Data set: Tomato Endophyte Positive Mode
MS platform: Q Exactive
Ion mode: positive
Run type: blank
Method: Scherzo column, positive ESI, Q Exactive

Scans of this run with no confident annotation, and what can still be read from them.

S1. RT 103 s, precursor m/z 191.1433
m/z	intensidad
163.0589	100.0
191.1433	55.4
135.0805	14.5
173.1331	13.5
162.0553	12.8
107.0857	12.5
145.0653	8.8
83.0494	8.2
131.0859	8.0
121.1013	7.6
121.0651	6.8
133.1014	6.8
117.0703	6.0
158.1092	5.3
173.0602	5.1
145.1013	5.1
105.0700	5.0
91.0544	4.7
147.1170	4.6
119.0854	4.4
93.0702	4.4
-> Composition C13H19O+; not identified further.

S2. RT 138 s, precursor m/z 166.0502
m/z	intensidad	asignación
166.0502	100.0	precursor
120.0811	22.0
95.0494	10.1	C6H7O+ (C2HNO2 lost)
110.0605	9.1	C6H8NO+ (C2O2 lost)
142.9673	8.3
138.0550	6.9	C7H8NO2+ (CO lost)
148.0761	5.5
151.0265	5.4	C7H5NO3+•
108.0445	5.2	C6H6NO+ (C2H2O2 lost)
122.0604	5.2	C7H8NO+ (CO2 lost)
123.0442	4.9	C7H7O2+ (HNCO lost)
138.0916	3.3
136.0760	2.3
124.0760	2.3
151.0393	2.2
148.0392	2.2	C8H6NO2+ (H2O lost)
80.0497	1.8	C5H6N+ (C3H2O3 lost)
121.0649	1.8
103.0542	1.5
93.0700	1.4
96.0445	1.4	C5H6NO+ (C3H2O2 lost)
107.0491	1.3	C7H7O+ (CHNO2 lost)
-> C8H8NO3+; most likely C8H7NO3 as [M+H]+. No structure assigned.
Candidates for C8H7NO3 [M+H]+, with the chance of each: Coixol, COc1ccc2nc(O)oc2c1 (0.45); 5-methoxy-3H-1,3-benzoxazol-2-one, COc1ccc2oc(=O)[nH]c2c1 (0.11); none of these (0.44)

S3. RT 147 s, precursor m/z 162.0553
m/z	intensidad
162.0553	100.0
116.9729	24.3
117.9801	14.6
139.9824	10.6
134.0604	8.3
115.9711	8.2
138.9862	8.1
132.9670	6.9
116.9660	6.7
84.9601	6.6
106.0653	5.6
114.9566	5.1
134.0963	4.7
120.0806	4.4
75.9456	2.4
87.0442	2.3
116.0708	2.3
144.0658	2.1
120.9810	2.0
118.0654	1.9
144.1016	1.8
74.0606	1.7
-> Ion formula probably C9H8NO2+. May be an in-source fragment.

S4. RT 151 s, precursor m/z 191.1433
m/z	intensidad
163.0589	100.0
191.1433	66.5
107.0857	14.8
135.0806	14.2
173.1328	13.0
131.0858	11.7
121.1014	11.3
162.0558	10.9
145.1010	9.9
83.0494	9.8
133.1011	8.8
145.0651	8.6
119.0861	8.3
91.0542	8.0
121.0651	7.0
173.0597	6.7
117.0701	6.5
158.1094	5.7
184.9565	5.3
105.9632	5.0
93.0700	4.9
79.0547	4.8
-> Composition C13H19O+; not identified further.

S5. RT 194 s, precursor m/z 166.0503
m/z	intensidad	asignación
166.0503	100.0	precursor
120.0810	11.7
110.0603	11.2	C6H8NO+ (C2O2 lost)
95.0494	9.0	C6H7O+ (C2HNO2 lost)
138.0551	6.7	C7H8NO2+ (CO lost)
142.9671	6.4
151.0267	5.9	C7H5NO3+•
122.0604	5.2	C7H8NO+ (CO2 lost)
108.0444	4.4	C6H6NO+ (C2H2O2 lost)
148.0759	4.4
123.0443	4.2	C7H7O2+ (HNCO lost)
138.0919	3.4
124.0761	2.9
80.0498	2.1	C5H6N+ (C3H2O3 lost)
121.0651	2.0
148.0394	1.9	C8H6NO2+ (H2O lost)
136.0760	1.7
151.0394	1.6
94.0653	1.3	C6H8N+ (C2O3 lost)
107.0490	1.2	C7H7O+ (CHNO2 lost)
96.0446	0.7	C5H6NO+ (C3H2O2 lost)
107.0368	0.7
-> C8H8NO3+; most likely C8H7NO3 as [M+H]+. No structure assigned.
Candidates for C8H7NO3 [M+H]+, with the chance of each: Coixol, COc1ccc2nc(O)oc2c1 (0.45); 5-methoxy-3H-1,3-benzoxazol-2-one, COc1ccc2oc(=O)[nH]c2c1 (0.11); none of these (0.44)

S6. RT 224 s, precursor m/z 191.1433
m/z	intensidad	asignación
191.1434	100.0	precursor
163.0587	57.2
135.0807	28.6	C9H11O+ (C4H8 lost)
107.0857	27.3	C8H11+ (C5H8O lost)
173.1333	21.1	C13H17+ (H2O lost)
131.0858	17.8	C10H11+ (C3H8O lost)
145.0650	17.3
121.1014	15.0	C9H13+ (C4H6O lost)
83.0495	15.0	C5H7O+
133.1010	14.2	C10H13+ (C3H6O lost)
163.0754	11.9
145.1012	11.6	C11H13+ (C2H6O lost)
147.1168	10.4	C11H15+ (C2H4O lost)
173.0599	9.9
121.0649	9.6	C8H9O+ (C5H10 lost)
117.0701	9.3	C9H9+ (C4H10O lost)
105.0700	8.4	C8H9+ (C5H10O lost)
91.0544	8.2	C7H7+
119.0855	8.1	C9H11+ (C4H8O lost)
185.9565	7.7
158.1092	7.4	C12H14+•
172.9553	6.5
-> Composition C13H19O+; not identified further.

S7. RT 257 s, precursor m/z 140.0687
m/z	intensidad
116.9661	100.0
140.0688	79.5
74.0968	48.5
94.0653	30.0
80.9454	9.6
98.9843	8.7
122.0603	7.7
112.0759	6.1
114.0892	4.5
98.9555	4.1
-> Likely inorganic or metal-containing ion. A better scan would help confirm this.

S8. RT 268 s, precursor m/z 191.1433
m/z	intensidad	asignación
191.1434	100.0	precursor
163.0586	28.7
135.0808	25.5	C9H11O+ (C4H8 lost)
107.0857	22.3	C8H11+ (C5H8O lost)
173.1330	17.9	C13H17+ (H2O lost)
145.0654	16.9
131.0858	14.1	C10H11+ (C3H8O lost)
172.9543	12.8
91.0545	11.9	C7H7+
117.0700	11.5	C9H9+ (C4H10O lost)
83.0494	11.3	C5H7O+
163.0757	10.9
121.1016	10.8	C9H13+ (C4H6O lost)
105.0702	9.7	C8H9+ (C5H10O lost)
184.9571	9.4
158.1091	9.2	C12H14+•
119.0859	9.1	C9H11+ (C4H8O lost)
145.1012	8.8	C11H13+ (C2H6O lost)
133.1011	8.7	C10H13+ (C3H6O lost)
139.9821	8.4
173.0599	8.2
147.1172	7.9	C11H15+ (C2H4O lost)
-> Composition C13H19O+; not identified further.

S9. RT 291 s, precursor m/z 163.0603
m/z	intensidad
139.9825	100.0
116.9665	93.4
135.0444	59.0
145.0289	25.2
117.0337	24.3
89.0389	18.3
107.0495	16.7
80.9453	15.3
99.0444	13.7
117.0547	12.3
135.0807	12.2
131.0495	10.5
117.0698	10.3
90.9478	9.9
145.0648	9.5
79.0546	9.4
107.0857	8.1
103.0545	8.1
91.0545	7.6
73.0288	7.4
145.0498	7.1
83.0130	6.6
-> Ion formula probably C6H11O5+. Some main peaks are unassigned, so the spectrum may be mixed.

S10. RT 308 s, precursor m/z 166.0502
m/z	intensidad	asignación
166.0501	100.0	precursor
110.0602	11.6	C6H8NO+ (C2O2 lost)
95.0492	11.1	C6H7O+ (C2HNO2 lost)
120.0810	7.9
138.0550	7.1	C7H8NO2+ (CO lost)
151.0265	5.0	C7H5NO3+•
122.0604	4.9	C7H8NO+ (CO2 lost)
123.0442	4.2	C7H7O2+ (HNCO lost)
108.0444	3.8	C6H6NO+ (C2H2O2 lost)
148.0758	3.8
142.9672	3.7
138.0916	2.3
148.0386	2.2	C8H6NO2+ (H2O lost)
124.0758	2.1
136.0758	2.1
151.0392	1.6
80.0498	1.5	C5H6N+ (C3H2O3 lost)
121.0647	1.4
107.0366	0.7
123.0677	0.6
93.0697	0.6
141.0547	0.5
-> C8H8NO3+; most likely C8H7NO3 as [M+H]+. No structure assigned.
Candidates for C8H7NO3 [M+H]+, with the chance of each: Coixol, COc1ccc2nc(O)oc2c1 (0.45); 5-methoxy-3H-1,3-benzoxazol-2-one, COc1ccc2oc(=O)[nH]c2c1 (0.11); none of these (0.44)

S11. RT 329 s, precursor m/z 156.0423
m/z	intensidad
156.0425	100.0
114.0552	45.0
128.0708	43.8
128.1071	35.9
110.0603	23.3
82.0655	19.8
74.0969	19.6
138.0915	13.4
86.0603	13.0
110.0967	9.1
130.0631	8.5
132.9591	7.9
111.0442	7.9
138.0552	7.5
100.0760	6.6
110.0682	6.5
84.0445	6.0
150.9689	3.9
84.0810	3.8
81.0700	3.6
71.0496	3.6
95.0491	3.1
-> Small ions: 84.0445 C4H6NO+.

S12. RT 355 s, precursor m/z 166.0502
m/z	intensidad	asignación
166.0502	100.0	precursor
110.0603	12.0	C6H8NO+ (C2O2 lost)
95.0494	9.2	C6H7O+ (C2HNO2 lost)
120.0810	8.0
151.0267	6.1	C7H5NO3+•
138.0554	5.5	C7H8NO2+ (CO lost)
122.0602	4.7	C7H8NO+ (CO2 lost)
108.0446	4.5	C6H6NO+ (C2H2O2 lost)
123.0443	4.4	C7H7O2+ (HNCO lost)
142.9676	4.3
148.0758	4.1
138.0919	3.1
124.0759	2.7
136.0764	2.7
80.0497	1.6	C5H6N+ (C3H2O3 lost)
148.0482	1.5
148.0389	1.4	C8H6NO2+ (H2O lost)
151.0392	1.4
121.0650	1.3
107.0365	1.3	C6H5NO+•
96.0449	1.1	C5H6NO+ (C3H2O2 lost)
103.0545	0.8
-> C8H8NO3+; most likely C8H7NO3 as [M+H]+. No structure assigned.
Candidates for C8H7NO3 [M+H]+, with the chance of each: Coixol, COc1ccc2nc(O)oc2c1 (0.45); 5-methoxy-3H-1,3-benzoxazol-2-one, COc1ccc2oc(=O)[nH]c2c1 (0.11); none of these (0.44)

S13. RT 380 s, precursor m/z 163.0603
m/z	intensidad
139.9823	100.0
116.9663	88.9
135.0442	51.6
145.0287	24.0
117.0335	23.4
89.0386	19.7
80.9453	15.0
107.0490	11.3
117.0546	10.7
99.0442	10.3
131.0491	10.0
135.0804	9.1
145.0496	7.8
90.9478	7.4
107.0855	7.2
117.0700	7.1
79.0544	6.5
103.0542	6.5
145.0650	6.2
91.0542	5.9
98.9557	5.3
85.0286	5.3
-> Ion formula probably C6H11O5+. Some main peaks are unassigned, so the spectrum may be mixed.

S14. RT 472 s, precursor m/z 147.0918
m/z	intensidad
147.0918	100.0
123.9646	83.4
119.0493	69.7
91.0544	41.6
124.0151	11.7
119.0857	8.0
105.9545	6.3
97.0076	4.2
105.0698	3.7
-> Ion formula probably C9H11N2+. This spectrum alone may not be enough to confirm it.

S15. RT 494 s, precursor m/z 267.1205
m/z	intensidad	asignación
267.1203	100.0	precursor
209.0789	33.1	C9H14NaO4+ (C3H6O lost)
179.1040	11.4	C9H16NaO2+ (C3H4O3 lost)
220.9060	6.5
123.0417	5.8	C5H8NaO2+
133.0173	2.9
249.1109	2.6	C12H18NaO4+ (H2O lost)
221.1150	2.5	C11H18NaO3+ (CH2O2 lost)
133.0857	2.2	C6H13O3+
95.0495	2.1	C6H7O+
89.0597	2.1	C4H9O2+
81.0702	2.0	C6H9+
115.0067	1.7
95.0853	1.7	C7H11+
203.1052	1.6	C11H16NaO2+ (CH2O2 + H2O lost)
81.0336	1.5	C5H5O+
234.9186	1.5
192.9111	1.3
-> C12H20NaO5+; most likely C12H20O5 as [M+Na]+. No structure assigned.

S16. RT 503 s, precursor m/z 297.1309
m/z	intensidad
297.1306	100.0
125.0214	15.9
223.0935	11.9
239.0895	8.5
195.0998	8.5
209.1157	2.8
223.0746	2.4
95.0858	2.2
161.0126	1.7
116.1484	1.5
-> Small ions: 95.0858 C7H11+. Ranked ion formulas (unconfirmed): C13H22NaO6+ 0.17.

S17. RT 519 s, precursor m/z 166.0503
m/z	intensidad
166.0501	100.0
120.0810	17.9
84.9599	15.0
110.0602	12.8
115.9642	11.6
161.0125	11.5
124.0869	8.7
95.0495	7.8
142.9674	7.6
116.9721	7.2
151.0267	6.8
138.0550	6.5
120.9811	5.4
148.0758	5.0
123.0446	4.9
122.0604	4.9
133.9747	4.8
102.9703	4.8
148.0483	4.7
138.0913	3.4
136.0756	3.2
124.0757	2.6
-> Composition C8H8NO3+; not identified further.

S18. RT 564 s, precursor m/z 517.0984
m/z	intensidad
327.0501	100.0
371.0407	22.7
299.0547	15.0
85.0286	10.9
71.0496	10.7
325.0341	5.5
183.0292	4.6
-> Precursor loses C6H10O4 to 371.0407. Ranked ion formulas (unconfirmed): C24H21O13+ 0.67. Assuming C24H21O13+: assigned ions: 371.0407 C18H11O9+, 327.0501 C17H11O7+, 325.0341 C17H9O7+, 299.0547 C16H11O6+, 183.0292 C8H7O5+, 85.0286 C4H5O2+, 71.0496 C4H7O+.

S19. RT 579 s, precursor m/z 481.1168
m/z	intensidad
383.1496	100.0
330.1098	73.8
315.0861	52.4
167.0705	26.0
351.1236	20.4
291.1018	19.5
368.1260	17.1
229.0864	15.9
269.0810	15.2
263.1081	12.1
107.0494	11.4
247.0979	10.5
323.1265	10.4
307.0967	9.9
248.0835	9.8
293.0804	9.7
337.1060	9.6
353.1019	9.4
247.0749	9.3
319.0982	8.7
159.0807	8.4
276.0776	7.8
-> Likely metal adduct ion.

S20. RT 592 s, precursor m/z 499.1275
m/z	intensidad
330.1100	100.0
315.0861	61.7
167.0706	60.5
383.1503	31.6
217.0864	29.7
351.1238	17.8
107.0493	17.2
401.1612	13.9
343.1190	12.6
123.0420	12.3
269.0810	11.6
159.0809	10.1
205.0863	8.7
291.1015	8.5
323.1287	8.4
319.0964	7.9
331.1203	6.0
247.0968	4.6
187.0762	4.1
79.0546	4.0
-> Ranked ion formulas (unconfirmed): C23H23N4O7S+ 0.12.

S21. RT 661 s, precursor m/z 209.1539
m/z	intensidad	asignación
209.1540	100.0	precursor
117.9597	28.1
135.9703	15.5
193.1227	8.8	C12H17O2+ (CH4 lost)
118.9675	7.9
149.0602	7.1
121.1014	6.4	C9H13+ (C4H8O2 lost)
135.0805	6.2	C9H11O+ (C4H10O lost)
121.0650	6.2	C8H9O+ (C5H12O lost)
107.0857	5.9	C8H11+
149.0961	5.5	C10H13O+ (C3H8O lost)
123.0806	5.0	C8H11O+ (C5H10O lost)
177.0550	4.7
93.0700	4.3	C7H9+
191.0702	4.2
163.1121	4.1	C11H15O+ (C2H6O lost)
163.0759	4.0
153.0911	3.8	C9H13O2+ (C4H8 lost)
135.1168	3.6	C10H15+ (C3H6O2 lost)
151.0757	3.5	C9H11O2+ (C4H10 lost)
109.0650	3.3	C7H9O+
95.0857	3.3	C7H11+
-> C13H21O2+; most likely C13H20O2 as [M+H]+. No structure assigned.

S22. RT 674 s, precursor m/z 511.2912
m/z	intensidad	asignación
81.0701	100.0	C6H9+
95.0856	73.1	C7H11+
93.0700	61.6	C7H9+
261.2216	61.1	C18H29O+
109.1013	47.5	C8H13+
121.1014	46.2	C9H13+
107.0854	45.6	C8H11+
79.0544	45.1	C6H7+
105.0703	39.9	C8H9+
119.0857	37.5	C9H11+
135.1172	33.5	C10H15+
91.0545	31.4	C7H7+
131.0860	30.5	C10H11+
133.1017	28.2	C10H13+
193.1228	27.2	C12H17O2+
335.2581	26.6	C21H35O3+
243.2108	25.6	C18H27+
141.0185	25.6	C6H5O4+
145.1014	24.5	C11H13+
161.1329	24.4	C12H17+
123.0419	23.4
159.1175	23.0	C12H15+
-> Ion formula probably C27H43O9+.

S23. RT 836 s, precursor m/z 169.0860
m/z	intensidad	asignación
109.0650	100.0	C7H9O+ (C2H4O2 lost)
123.0806	60.0	C8H11O+ (CH2O2 lost)
81.0702	55.8	C6H9+ (C3H4O3 lost)
111.0441	20.2	C6H7O2+ (C3H6O lost)
126.0916	14.4
79.0546	10.6	C6H7+ (C3H6O3 lost)
95.0857	8.6	C7H11+ (C2H2O3 lost)
127.0755	8.1	C7H11O2+ (C2H2O lost)
169.0863	6.7	precursor
109.1015	5.4
111.0809	4.9	C7H11O+ (C2H2O2 lost)
141.0911	4.4	C8H13O2+ (CO lost)
146.0892	4.2
95.0491	4.1	C6H7O+ (C3H6O2 lost)
-> C9H13O3+; most likely C9H12O3 as [M+H]+. No structure assigned.
Candidates for C9H12O3 [M+H]+, with the chance of each: 3-methyl-2-(3-oxobutyl)-2H-furan-5-one, CC(=O)CCC1OC(=O)C=C1C (0.27); 3,5-dimethyl-5-(2-oxopropyl)furan-2-one, CC(=O)CC1(C)C=C(C)C(=O)O1 (0.14); CC(=O)CCC1=C(C)COC1=O (in silico) (0.05); none of these (0.54)

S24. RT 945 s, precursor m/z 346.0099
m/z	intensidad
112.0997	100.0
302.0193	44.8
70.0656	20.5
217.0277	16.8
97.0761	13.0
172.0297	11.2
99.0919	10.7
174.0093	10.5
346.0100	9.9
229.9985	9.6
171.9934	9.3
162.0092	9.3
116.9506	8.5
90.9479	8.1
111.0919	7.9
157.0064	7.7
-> Precursor loses CO2 to 302.0193. Small ions: 111.0919 C6H11N2+, 99.0919 C5H11N2+, 97.0761 C5H9N2+, 70.0656 C4H8N+.
